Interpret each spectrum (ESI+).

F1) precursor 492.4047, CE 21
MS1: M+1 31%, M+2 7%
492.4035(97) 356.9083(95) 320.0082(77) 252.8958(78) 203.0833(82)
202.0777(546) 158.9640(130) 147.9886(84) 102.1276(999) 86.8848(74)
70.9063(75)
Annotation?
Tentatively CCCCCCNC(=O)CCC(C)C1CCC2C3C(O)CC4CC(O)CCC4(C)C3CC(O)C12C or a related isomer (C30H53NO4, [M+H]+). A better scan would help confirm this. RT 1718 s.
Assigned peaks: 492.4035 C30H54NO4+ precursor | 102.1276 C6H16N+
Chance of each structure for C30H53NO4 [M+H]+: CCCCCCNC(=O)CCC(C)C1CCC2C3C(O)CC4CC(O)CCC4(C)C3CC(O)C12C, p=36% | CCCCCCNC(=O)CCC(C)C1CCC2C3C(O)C(O)C4CC(O)CCC4(C)C3CCC12C (in silico), p=5% | none of these, p=59%

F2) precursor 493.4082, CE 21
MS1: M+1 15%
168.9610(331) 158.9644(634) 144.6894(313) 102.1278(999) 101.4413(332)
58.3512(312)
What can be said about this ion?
Tentative composition C30H54NO4+. What was isolated is the M+1 isotope of that ion. RT 1726 s.

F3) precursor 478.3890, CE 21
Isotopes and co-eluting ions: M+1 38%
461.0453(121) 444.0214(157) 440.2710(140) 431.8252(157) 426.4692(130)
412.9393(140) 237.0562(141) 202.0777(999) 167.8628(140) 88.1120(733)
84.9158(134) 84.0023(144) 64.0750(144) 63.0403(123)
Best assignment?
Tentative composition C29H52NO4+. RT 1717 s.

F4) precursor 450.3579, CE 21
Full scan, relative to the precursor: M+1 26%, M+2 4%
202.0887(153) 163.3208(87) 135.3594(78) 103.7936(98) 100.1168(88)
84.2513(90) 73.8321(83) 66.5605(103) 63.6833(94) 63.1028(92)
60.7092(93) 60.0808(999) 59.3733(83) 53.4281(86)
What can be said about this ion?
Tentatively the lipid CAR 20:3 (C27H48NO4, [M]+). A better scan would help confirm this. RT 1716 s.
Assigned peaks: 60.0808 C3H10N+

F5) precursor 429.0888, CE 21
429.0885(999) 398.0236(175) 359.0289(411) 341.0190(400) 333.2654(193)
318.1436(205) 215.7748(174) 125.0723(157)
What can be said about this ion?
Likely siloxane background ion. A better scan would help confirm this. The spectrum may be mixed. RT 1719 s.

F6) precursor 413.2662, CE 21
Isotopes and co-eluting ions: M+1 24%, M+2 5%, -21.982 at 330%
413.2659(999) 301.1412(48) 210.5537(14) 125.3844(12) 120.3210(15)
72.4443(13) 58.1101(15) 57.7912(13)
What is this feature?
Composition C24H38NaO4+; not identified further. A better scan would help confirm this. RT 1720 s.

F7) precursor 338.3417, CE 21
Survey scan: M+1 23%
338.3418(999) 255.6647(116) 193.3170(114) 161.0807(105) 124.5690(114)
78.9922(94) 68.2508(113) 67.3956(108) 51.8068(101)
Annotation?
Tentative composition C22H44NO+. A better scan would help confirm this. RT 1708 s.

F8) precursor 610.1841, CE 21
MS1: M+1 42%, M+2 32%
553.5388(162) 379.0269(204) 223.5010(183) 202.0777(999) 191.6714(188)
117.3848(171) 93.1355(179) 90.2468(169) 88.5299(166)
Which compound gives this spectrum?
Likely siloxane background ion. A better scan would help confirm this. RT 1718 s.

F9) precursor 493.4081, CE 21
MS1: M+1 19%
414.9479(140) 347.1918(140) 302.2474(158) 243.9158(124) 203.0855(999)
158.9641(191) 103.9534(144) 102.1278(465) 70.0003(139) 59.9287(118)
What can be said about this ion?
Tentative composition C30H54NO4+. What was isolated is the M+1 isotope of that ion. RT 1709 s.

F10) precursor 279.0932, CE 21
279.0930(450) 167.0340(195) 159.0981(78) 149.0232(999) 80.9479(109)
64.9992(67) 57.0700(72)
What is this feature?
Tentative composition C18H16OP+. This spectrum alone may not be enough to confirm it. Some main peaks are unassigned, so the spectrum may be mixed. The spectrum may be mixed. RT 1725 s.

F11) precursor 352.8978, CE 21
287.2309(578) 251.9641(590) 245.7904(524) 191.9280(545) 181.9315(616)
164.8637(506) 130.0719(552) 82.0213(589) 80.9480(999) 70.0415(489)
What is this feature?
Likely inorganic or metal-containing ion. RT 1719 s.

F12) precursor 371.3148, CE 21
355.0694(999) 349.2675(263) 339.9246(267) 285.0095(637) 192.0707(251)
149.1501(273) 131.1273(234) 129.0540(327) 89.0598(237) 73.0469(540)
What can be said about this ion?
Likely siloxane background ion. A better scan would help confirm this. The spectrum may be mixed. RT 1709 s.

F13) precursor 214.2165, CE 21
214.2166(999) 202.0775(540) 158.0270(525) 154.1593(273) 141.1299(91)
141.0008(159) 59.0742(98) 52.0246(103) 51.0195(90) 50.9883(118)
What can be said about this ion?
Tentative composition C13H28NO+. RT 1718 s.

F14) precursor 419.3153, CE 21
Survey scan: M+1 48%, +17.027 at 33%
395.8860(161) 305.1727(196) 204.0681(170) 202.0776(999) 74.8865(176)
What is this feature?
Tentative composition C26H43O4+. A better scan would help confirm this. RT 1717 s.

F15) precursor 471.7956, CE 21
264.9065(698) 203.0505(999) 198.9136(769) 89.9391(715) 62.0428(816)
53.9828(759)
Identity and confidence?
Likely inorganic or metal-containing ion. RT 1710 s.

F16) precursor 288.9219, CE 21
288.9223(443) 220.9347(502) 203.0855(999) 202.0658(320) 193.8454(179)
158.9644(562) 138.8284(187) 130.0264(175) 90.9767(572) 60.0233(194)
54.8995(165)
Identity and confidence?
Likely inorganic or metal-containing ion. RT 1715 s.

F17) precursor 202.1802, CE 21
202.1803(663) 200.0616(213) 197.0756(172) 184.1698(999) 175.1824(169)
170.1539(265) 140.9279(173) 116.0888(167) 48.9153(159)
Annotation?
Composition C11H24NO2+; not identified further. A better scan would help confirm this. RT 1728 s.
Assigned peaks: 202.1803 C11H24NO2+ precursor | 184.1698 C11H22NO+ (H2O lost) | 170.1539 C10H20NO+ (CH4O lost)

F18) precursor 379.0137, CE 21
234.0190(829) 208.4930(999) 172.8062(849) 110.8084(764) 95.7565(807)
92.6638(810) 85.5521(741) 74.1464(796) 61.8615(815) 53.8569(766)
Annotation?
Likely inorganic or metal-containing ion. A better scan would help confirm this. RT 1726 s.

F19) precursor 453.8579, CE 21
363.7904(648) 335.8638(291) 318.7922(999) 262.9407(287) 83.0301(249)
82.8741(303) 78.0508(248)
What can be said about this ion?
Likely inorganic or metal-containing ion. RT 1710 s.

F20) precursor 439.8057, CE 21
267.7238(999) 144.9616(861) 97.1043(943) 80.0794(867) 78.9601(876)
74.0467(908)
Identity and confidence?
Likely inorganic or metal-containing ion. A better scan would help confirm this. RT 1721 s.

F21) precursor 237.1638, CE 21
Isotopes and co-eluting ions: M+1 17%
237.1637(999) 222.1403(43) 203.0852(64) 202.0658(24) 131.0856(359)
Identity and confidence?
Tentative composition C18H21+. RT 1728 s.
Assigned peaks: 237.1637 C18H21+ precursor | 222.1403 C17H18+• | 131.0856 C10H11+

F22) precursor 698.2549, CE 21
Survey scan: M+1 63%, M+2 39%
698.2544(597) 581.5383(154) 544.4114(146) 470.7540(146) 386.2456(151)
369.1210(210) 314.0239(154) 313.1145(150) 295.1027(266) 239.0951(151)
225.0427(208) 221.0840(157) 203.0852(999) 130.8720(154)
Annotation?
Likely siloxane background ion. A better scan would help confirm this. RT 1712 s.

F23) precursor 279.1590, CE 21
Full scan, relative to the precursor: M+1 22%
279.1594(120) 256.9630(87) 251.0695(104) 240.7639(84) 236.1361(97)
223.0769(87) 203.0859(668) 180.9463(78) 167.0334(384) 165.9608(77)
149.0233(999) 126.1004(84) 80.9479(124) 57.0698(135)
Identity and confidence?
C16H23O4+; most likely C16H22O4 as [M+H]+. No structure assigned. A better scan would help confirm this. RT 1713 s.
Assigned peaks: 279.1594 C16H23O4+ precursor | 167.0334 C8H7O4+ | 149.0233 C8H5O3+ | 57.0698 C4H9+
Chance of each structure for C16H22O4 [M+H]+: Octyl hydrogen phthalate, CCCCCCCCOC(=O)c1ccccc1C(=O)O, p=26% | O=C1CCC2(CC1)OOC1(O2)C2CC3CC(C2)CC1C3, p=6% | Diisobutyl phthalate, CC(C)COC(=O)c1ccccc1C(=O)OCC(C)C, p=4% | none of these, p=64%

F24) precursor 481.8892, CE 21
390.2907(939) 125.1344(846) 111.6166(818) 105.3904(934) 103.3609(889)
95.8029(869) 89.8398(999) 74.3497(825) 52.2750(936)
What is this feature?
Likely inorganic or metal-containing ion. A better scan would help confirm this. RT 1721 s.

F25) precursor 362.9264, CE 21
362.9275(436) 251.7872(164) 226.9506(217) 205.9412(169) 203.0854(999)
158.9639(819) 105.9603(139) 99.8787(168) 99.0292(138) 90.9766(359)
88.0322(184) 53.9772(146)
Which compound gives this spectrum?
Reads as salt cluster ion (C5H5O10Na6+). RT 1727 s.

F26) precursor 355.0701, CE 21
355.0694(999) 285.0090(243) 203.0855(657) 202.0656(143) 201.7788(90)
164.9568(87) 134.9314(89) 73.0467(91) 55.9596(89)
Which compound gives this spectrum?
Likely siloxane background ion. RT 1726 s.

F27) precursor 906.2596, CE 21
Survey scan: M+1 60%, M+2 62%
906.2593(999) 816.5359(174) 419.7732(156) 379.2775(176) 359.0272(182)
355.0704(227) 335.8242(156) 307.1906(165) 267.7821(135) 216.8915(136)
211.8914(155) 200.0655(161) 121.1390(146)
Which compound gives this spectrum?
Likely siloxane background ion. A better scan would help confirm this. RT 1715 s.

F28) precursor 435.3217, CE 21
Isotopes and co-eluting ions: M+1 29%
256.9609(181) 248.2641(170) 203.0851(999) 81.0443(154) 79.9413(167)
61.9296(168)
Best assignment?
Ranked ion formulas (unconfirmed): C25H43N2O4+, score 0.56. The first would be C25H42N2O4 as [M+H]+. Assuming C25H43N2O4+: fragments: 203.0851 C16H11+, 81.0443 C4H5N2+. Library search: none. RT 1725 s.

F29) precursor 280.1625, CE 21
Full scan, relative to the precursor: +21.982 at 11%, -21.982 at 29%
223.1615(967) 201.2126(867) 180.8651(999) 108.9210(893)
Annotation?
Composition C16H23O4+; not identified further. What was isolated is the M+1 isotope of that ion. RT 1713 s.

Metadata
Organism or sample type: Homo sapiens; human cytomegalovirus
Mass spectrometer: Thermo Orbitrap Exploris 240
Preparation in this study: Cells scraped in cold 50% methanol, two chloroform extractions, dried under nitrogen, resuspended in chloroform:methanol:isopropanol 1:1:1. Reversed-phase Kinetex C18 LC, Orbitrap Exploris 240, positive mode.
Material: cultured primary fibroblast cells
Treatment: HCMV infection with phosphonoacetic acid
Dose: 100 ug/mL
Method: positive mode, reversed phase C18
Strain: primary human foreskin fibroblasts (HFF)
Time: 72 hours post infection
Project: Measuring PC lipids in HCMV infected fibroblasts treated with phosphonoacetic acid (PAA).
